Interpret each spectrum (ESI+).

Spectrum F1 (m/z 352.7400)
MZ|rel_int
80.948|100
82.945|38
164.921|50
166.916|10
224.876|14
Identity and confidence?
Likely inorganic or metal-containing ion. (p = 0.80). Retention time: 16 s.

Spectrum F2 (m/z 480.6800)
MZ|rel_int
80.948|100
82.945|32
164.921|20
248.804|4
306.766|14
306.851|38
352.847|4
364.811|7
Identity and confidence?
Likely inorganic or metal-containing ion. (p = 0.80). Retention time: 19 s.

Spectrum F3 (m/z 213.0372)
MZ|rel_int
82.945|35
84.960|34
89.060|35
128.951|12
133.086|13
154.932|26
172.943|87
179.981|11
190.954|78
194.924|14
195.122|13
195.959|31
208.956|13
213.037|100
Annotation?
Fragments with one fitting formula: 89.060 C4H9O2+. Retention time: 22 s.

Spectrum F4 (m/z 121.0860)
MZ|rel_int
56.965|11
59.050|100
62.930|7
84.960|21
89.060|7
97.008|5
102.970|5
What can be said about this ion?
Ion formula probably C5H13O3+. May be an in-source fragment. (p = 0.63). Retention time: 26 s.
Assigned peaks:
  89.060 C4H9O2+
  59.050 C3H7O+

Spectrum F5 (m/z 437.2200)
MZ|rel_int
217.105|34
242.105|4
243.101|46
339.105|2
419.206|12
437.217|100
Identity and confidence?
Ranked ion formulas (unconfirmed): C24H29N4O4+ (score 0.12, explains 70%). Retention time: 29 s.

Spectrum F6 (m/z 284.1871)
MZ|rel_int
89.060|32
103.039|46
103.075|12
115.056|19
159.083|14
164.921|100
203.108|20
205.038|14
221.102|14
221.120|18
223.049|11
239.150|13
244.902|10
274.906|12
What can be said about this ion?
Ion formula probably C15H26NO4+. This ion alone may not settle the call. Much of the strong signal is not assigned to this ion. Retention time: 32 s.

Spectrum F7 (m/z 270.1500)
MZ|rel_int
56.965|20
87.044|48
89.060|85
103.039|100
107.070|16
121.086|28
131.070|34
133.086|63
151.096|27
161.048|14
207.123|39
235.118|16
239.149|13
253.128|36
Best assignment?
Ion formula probably C17H20NO2+. This spectrum alone may not be enough to confirm it. Much of the strong signal is not assigned to this ion. Retention time: 38 s.

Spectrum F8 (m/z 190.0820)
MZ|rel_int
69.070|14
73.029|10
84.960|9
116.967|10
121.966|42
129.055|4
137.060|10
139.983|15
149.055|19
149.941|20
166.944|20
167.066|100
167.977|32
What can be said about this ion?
Fragments with one fitting formula: 73.029 C3H5O2+. Retention time: 40 s.

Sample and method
Source given for the study: environmental samples
Mass spectrometer: Q Exactive
Preparation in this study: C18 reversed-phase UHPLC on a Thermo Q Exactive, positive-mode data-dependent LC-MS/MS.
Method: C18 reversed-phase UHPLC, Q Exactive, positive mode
Data set: EMP 500 Metabolomics
Tags: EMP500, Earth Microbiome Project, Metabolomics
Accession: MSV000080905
